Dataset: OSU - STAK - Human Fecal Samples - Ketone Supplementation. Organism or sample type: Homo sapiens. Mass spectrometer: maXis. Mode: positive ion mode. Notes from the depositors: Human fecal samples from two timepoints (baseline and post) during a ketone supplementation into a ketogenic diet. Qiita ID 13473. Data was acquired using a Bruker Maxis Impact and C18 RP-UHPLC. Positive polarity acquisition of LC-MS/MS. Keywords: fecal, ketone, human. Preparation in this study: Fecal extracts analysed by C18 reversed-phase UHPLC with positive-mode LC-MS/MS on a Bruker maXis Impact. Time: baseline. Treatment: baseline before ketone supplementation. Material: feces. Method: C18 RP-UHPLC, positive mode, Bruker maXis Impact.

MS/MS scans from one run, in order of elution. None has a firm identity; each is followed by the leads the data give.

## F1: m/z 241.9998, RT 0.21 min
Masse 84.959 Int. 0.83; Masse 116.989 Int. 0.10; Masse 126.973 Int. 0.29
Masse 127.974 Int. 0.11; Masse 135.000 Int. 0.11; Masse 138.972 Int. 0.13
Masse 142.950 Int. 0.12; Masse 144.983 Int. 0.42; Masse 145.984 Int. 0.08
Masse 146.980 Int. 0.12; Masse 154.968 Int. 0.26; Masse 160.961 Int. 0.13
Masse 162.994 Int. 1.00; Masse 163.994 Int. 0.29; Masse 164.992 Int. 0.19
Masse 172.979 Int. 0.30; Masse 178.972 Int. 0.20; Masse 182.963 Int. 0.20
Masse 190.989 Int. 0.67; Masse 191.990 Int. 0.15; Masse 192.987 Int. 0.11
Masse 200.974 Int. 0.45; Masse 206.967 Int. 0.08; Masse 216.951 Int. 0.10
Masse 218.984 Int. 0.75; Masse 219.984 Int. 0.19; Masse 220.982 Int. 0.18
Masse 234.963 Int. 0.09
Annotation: Reads as inorganic or metal-containing ion. (p = 0.80)

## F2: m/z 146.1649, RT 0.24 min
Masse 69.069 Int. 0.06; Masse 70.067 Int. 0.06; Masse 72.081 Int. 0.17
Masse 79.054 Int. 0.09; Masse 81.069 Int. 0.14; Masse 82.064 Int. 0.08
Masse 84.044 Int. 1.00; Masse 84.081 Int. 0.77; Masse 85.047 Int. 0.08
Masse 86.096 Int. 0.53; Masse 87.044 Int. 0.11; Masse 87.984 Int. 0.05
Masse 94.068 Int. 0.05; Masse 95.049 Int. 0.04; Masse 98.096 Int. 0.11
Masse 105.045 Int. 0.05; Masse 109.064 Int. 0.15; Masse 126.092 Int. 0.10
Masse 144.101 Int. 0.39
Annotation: Composition C7H20N3+; not identified further. Some main peaks are unassigned, so the spectrum may be mixed.

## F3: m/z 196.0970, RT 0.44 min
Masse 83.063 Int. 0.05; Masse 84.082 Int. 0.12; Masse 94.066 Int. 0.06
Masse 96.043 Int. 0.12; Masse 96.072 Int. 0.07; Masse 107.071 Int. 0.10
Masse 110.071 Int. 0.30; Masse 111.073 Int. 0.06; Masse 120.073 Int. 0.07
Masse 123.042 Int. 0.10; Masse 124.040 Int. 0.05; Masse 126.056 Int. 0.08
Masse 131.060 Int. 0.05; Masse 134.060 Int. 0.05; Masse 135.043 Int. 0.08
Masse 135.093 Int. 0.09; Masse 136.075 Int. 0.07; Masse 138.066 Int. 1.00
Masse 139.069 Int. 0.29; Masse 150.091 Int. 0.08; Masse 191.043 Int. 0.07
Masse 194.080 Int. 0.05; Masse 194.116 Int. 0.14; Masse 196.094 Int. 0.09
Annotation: Composition C10H14NO3+; not identified further. A better scan would help confirm this. Some main peaks are unassigned, so the spectrum may be mixed.

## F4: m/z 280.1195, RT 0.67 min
Masse 70.065 Int. 0.09 <C4H8N+>; Masse 81.068 Int. 0.04; Masse 84.079 Int. 0.10
Masse 91.053 Int. 0.16; Masse 101.057 Int. 0.06; Masse 107.051 Int. 0.05
Masse 110.058 Int. 0.05; Masse 116.069 Int. 0.06; Masse 119.048 Int. 0.19 <C8H7O+>
Masse 120.079 Int. 0.07; Masse 123.078 Int. 0.11; Masse 127.041 Int. 0.06
Masse 129.102 Int. 0.05; Masse 134.095 Int. 0.05; Masse 136.076 Int. 1.00 <C8H10NO+>
Masse 137.077 Int. 0.13; Masse 149.025 Int. 0.07; Masse 150.084 Int. 0.04
Masse 161.060 Int. 0.05 <C10H9O2+>; Masse 176.071 Int. 0.06 <C10H10NO2+>; Masse 181.089 Int. 0.05
Masse 182.115 Int. 0.11; Masse 191.089 Int. 0.06; Masse 215.149 Int. 0.04
Masse 216.121 Int. 0.06; Masse 234.103 Int. 0.08; Masse 235.120 Int. 0.07
Masse 278.139 Int. 0.10
Annotation: Ion formula probably C14H18NO5+. A better scan would help confirm this. (p = 0.67)

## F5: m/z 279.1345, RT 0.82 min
Masse 70.065 Int. 0.12 <C4H8N+>; Masse 91.054 Int. 0.14 <C7H7+>; Masse 94.064 Int. 0.04 <C6H8N+>
Masse 109.064 Int. 0.05 <C7H9O+>; Masse 110.057 Int. 0.05; Masse 116.070 Int. 0.20 <C5H10NO2+>
Masse 119.048 Int. 0.21; Masse 120.079 Int. 0.06; Masse 136.075 Int. 1.00 <C8H10NO+>
Masse 137.080 Int. 0.11; Masse 145.077 Int. 0.05; Masse 149.024 Int. 0.13 <C8H5O3+>
Masse 159.033 Int. 0.04; Masse 160.074 Int. 0.06; Masse 190.122 Int. 0.09 <C12H16NO+>
Masse 191.096 Int. 0.04; Masse 223.114 Int. 0.04; Masse 231.114 Int. 0.05
Masse 261.123 Int. 0.06 <C14H17N2O3+>; Masse 277.121 Int. 0.05; Masse 279.136 Int. 0.13 <precursor>
Annotation: [M+H]+ of C14H18N2O4; a weak lead is tyrosyl-proline, NC(Cc1ccc(O)cc1)C(=O)N1CCCC1C(=O)O or something close to it. Likely class: Carboxylic acids and derivatives. (p = 0.58).
Possible structures for C14H18N2O4 [M+H]+ (probability): 58% tyrosyl-proline, NC(Cc1ccc(O)cc1)C(=O)N1CCCC1C(=O)O; 42% something else

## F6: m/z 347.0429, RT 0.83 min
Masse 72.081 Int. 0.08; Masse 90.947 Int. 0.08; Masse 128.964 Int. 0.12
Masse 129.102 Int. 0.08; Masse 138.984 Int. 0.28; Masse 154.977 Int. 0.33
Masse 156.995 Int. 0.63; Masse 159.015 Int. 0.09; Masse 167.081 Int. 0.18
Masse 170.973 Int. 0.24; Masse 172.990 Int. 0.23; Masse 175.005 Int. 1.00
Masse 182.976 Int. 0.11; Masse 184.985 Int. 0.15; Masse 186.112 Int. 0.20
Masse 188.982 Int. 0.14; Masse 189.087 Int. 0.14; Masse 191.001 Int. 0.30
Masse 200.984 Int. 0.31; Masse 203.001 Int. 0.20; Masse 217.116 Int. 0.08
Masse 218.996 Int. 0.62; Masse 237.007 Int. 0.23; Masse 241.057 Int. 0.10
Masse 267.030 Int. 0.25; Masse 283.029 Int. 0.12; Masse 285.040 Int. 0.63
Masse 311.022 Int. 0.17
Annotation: Reads as iron adduct ion (FeC12H19O8+). (p = 0.81)

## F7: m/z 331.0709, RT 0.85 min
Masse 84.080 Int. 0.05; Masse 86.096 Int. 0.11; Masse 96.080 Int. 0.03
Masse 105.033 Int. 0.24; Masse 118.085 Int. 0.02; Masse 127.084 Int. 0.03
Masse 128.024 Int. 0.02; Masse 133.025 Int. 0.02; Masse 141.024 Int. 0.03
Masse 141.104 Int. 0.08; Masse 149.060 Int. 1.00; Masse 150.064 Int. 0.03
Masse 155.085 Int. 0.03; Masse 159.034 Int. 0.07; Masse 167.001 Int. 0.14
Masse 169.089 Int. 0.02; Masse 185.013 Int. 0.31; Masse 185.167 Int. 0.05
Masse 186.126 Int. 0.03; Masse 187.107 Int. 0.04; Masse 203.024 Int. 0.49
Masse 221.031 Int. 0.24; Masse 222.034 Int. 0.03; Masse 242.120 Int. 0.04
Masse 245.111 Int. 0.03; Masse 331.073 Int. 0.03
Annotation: Losses from the precursor: C6H10O4 to 185.013. Small ions: 86.096 C5H12N+, 84.080 C5H10N+. Ranked ion formulas (unconfirmed): C11H15N4O6S+, score 0.37.

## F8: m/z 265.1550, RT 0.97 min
Masse 84.080 Int. 0.08 <C5H10N+>; Masse 110.072 Int. 0.07; Masse 123.083 Int. 0.07
Masse 124.074 Int. 0.06; Masse 129.101 Int. 0.07; Masse 133.067 Int. 0.05
Masse 147.092 Int. 0.05 <C9H11N2+>; Masse 148.071 Int. 0.05; Masse 163.087 Int. 0.09 <C9H11N2O+>
Masse 164.106 Int. 0.05; Masse 165.101 Int. 1.00 <C9H13N2O+>; Masse 166.107 Int. 0.06
Masse 265.156 Int. 0.67 <precursor>
Annotation: Ion formula probably C14H21N2O3+. A better scan would help confirm this. (p = 0.73)

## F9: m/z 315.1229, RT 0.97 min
Masse 72.083 Int. 0.05; Masse 84.043 Int. 0.04; Masse 84.081 Int. 0.07
Masse 86.096 Int. 0.10; Masse 102.053 Int. 0.06; Masse 105.033 Int. 0.37 <C7H5O+ benzoyl>
Masse 106.039 Int. 0.04; Masse 128.108 Int. 0.05; Masse 132.101 Int. 0.07
Masse 136.077 Int. 0.09; Masse 137.078 Int. 0.05; Masse 141.067 Int. 0.07
Masse 141.100 Int. 0.06; Masse 149.059 Int. 1.00 <C9H9O2+ (piece *CCOC(=O)c1ccccc1)>; Masse 150.063 Int. 0.15
Masse 169.048 Int. 0.05 <C8H9O4+>; Masse 173.130 Int. 0.06; Masse 205.055 Int. 0.07
Masse 227.118 Int. 0.05; Masse 253.090 Int. 0.04; Masse 313.172 Int. 0.08
Annotation: Likely Diethylene glycol dibenzoate, O=C(OCCOCCOC(=O)c1ccccc1)c1ccccc1 (C18H18O5, [M+H]+). (p = 0.77).
Possible structures for C18H18O5 [M+H]+ (probability): 77% Diethylene glycol dibenzoate, O=C(OCCOCCOC(=O)c1ccccc1)c1ccccc1; 23% something else

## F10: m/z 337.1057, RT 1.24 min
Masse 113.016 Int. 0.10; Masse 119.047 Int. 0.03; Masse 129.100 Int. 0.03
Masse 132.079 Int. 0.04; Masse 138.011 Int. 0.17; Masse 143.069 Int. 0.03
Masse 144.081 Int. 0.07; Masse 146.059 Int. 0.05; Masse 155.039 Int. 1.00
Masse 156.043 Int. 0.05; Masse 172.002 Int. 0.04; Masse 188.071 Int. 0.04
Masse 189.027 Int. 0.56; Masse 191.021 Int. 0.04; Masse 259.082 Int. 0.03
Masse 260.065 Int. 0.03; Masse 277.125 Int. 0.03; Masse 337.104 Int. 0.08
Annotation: Composition C18H18NaO5+; not identified further. This ion alone may not settle the call. Some main peaks are unassigned, so the spectrum may be mixed.

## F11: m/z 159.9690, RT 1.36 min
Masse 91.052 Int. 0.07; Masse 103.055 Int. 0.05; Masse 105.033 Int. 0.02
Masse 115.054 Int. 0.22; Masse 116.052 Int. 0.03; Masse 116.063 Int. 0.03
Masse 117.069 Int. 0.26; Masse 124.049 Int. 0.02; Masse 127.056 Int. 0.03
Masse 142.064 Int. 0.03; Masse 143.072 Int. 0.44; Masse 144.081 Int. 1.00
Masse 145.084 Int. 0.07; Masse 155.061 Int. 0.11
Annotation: Unknown.

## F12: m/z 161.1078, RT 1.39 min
Masse 91.054 Int. 0.06 <C7H7+>; Masse 115.053 Int. 0.25; Masse 116.054 Int. 0.04
Masse 117.068 Int. 0.20; Masse 118.072 Int. 0.05; Masse 127.053 Int. 0.03
Masse 142.064 Int. 0.04; Masse 143.072 Int. 0.32 <C10H9N+•>; Masse 144.080 Int. 1.00 <C10H10N+>
Masse 145.084 Int. 0.12; Masse 155.062 Int. 0.03
Annotation: Likely Tryptamine, NCCc1c[nH]c2ccccc12 (C10H12N2, [M+H]+). Likely class: Indoles and derivatives. (p = 0.83).
Possible structures for C10H12N2 [M+H]+ (probability): 83% Tryptamine, NCCc1c[nH]c2ccccc12; 17% something else

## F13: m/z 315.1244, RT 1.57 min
Masse 95.050 Int. 0.04 <C6H7O+>; Masse 102.057 Int. 0.03; Masse 105.033 Int. 0.43 <C7H5O+ benzoyl>
Masse 116.071 Int. 0.06; Masse 149.059 Int. 1.00 <C9H9O2+ (piece *CCOC(=O)c1ccccc1)>; Masse 150.061 Int. 0.13
Annotation: Likely Diethylene glycol dibenzoate, O=C(OCCOCCOC(=O)c1ccccc1)c1ccccc1 (C18H18O5, [M+H]+). (p = 0.84).
Possible structures for C18H18O5 [M+H]+ (probability): 84% Diethylene glycol dibenzoate, O=C(OCCOCCOC(=O)c1ccccc1)c1ccccc1; 16% something else

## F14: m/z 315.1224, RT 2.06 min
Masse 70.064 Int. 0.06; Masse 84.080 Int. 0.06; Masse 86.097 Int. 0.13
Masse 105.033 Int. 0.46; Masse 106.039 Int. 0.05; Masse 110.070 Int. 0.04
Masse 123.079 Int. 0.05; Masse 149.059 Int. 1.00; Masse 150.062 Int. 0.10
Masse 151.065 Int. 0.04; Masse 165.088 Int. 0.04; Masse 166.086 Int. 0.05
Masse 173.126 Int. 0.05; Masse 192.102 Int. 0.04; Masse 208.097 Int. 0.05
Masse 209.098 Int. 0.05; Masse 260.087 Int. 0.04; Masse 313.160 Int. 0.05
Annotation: Small ions: 86.097 C5H12N+, 84.080 C5H10N+, 70.064 C4H8N+.

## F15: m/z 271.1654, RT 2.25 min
Masse 94.063 Int. 0.09; Masse 108.081 Int. 0.09 <C7H10N+>; Masse 123.080 Int. 0.08 <C8H11O+>
Masse 126.088 Int. 0.08; Masse 134.096 Int. 0.13 <C9H12N+>; Masse 136.074 Int. 0.30
Masse 137.059 Int. 0.06 <C8H9O2+>; Masse 137.096 Int. 0.10 <C9H13O+>; Masse 144.100 Int. 0.06
Masse 152.069 Int. 0.06; Masse 154.087 Int. 0.24 <C8H12NO2+>; Masse 171.111 Int. 0.09
Masse 172.074 Int. 0.05; Masse 178.087 Int. 0.08 <C10H12NO2+>; Masse 271.166 Int. 1.00 <precursor>
Annotation: Likely formula C13H22N2O4 ([M+H]+, ion C13H23N2O4+). A better scan would help confirm this. (p = 0.73)

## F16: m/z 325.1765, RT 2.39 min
Masse 82.066 Int. 0.03; Masse 83.049 Int. 0.04 <C5H7O+>; Masse 84.080 Int. 0.02
Masse 86.096 Int. 0.03; Masse 101.060 Int. 0.06 <C5H9O2+>; Masse 107.060 Int. 0.09 <C6H7N2+>
Masse 108.045 Int. 0.02; Masse 189.102 Int. 0.17 <C11H13N2O+>; Masse 207.113 Int. 1.00 <C11H15N2O2+>
Masse 208.117 Int. 0.11; Masse 225.125 Int. 0.07; Masse 325.177 Int. 0.75 <precursor>
Annotation: Ion formula probably C16H25N2O5+. A better scan would help confirm this. (p = 0.60)

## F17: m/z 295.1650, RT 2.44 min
Masse 82.063 Int. 0.02; Masse 83.046 Int. 0.02; Masse 84.080 Int. 0.06
Masse 86.096 Int. 0.04; Masse 91.054 Int. 0.03; Masse 95.060 Int. 0.07 <C5H7N2+>
Masse 101.059 Int. 0.03; Masse 110.068 Int. 0.03; Masse 124.039 Int. 0.02
Masse 129.101 Int. 0.05; Masse 132.075 Int. 0.03; Masse 133.076 Int. 0.20 <C8H9N2+>
Masse 135.089 Int. 0.03; Masse 136.070 Int. 0.08; Masse 149.108 Int. 0.05 <C9H13N2+>
Masse 162.042 Int. 0.03; Masse 164.069 Int. 0.02; Masse 165.055 Int. 0.02
Masse 176.112 Int. 0.02; Masse 177.105 Int. 0.06; Masse 192.098 Int. 0.03
Masse 195.113 Int. 0.91 <C10H15N2O2+>; Masse 196.115 Int. 0.10; Masse 197.127 Int. 0.06 <C10H17N2O2+>
Masse 235.137 Int. 0.02; Masse 237.109 Int. 0.02; Masse 293.187 Int. 0.04
Masse 295.167 Int. 1.00 <precursor>
Annotation: Ion formula probably C15H23N2O4+. (p = 0.61)

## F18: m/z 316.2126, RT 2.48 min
Masse 70.064 Int. 0.05 <C4H8N+>; Masse 72.080 Int. 0.07 <C4H10N+>; Masse 84.079 Int. 0.05
Masse 86.096 Int. 0.30 <C5H12N+>; Masse 102.090 Int. 0.55 <C5H12NO+>; Masse 103.097 Int. 0.06
Masse 105.033 Int. 0.48 <C7H5O+>; Masse 106.036 Int. 0.06; Masse 110.069 Int. 0.10
Masse 111.075 Int. 0.06; Masse 114.092 Int. 0.08 <C6H12NO+>; Masse 115.041 Int. 0.06
Masse 116.071 Int. 0.06 <C5H10NO2+>; Masse 120.081 Int. 0.09 <C8H10N+>; Masse 123.117 Int. 0.12 <C9H15+>
Masse 128.109 Int. 0.07; Masse 149.060 Int. 1.00 <C9H9O2+>; Masse 150.060 Int. 0.09
Masse 159.114 Int. 0.36; Masse 173.129 Int. 0.14; Masse 187.108 Int. 0.05
Masse 188.069 Int. 0.05; Masse 216.098 Int. 0.07; Masse 225.108 Int. 0.08
Masse 272.131 Int. 0.06; Masse 298.115 Int. 0.07; Masse 314.137 Int. 0.06
Masse 316.212 Int. 0.16 <precursor>
Annotation: Ion formula probably C16H30NO5+. The call may need more than this one scan. (p = 0.56)

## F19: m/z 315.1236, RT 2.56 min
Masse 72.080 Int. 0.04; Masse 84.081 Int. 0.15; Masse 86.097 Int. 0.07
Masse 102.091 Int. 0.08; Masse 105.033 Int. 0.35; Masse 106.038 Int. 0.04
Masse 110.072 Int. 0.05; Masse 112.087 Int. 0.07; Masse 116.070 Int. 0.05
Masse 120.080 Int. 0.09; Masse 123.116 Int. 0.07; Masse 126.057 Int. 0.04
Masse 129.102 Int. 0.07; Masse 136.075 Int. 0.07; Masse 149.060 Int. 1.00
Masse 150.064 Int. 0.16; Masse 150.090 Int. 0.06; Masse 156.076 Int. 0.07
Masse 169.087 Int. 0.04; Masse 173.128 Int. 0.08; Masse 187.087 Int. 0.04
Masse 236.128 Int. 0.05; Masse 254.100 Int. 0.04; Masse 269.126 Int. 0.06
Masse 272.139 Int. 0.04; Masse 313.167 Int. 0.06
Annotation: Small ions: 156.076 C6H10N3O2+, 129.102 C6H13N2O+, 120.080 C8H10N+, 86.097 C5H12N+, 84.081 C5H10N+. Possible markers: 84.081 (lysine or pipecolate immonium). Ranked ion formulas (unconfirmed): C11H19N6O3S+, score 0.09.
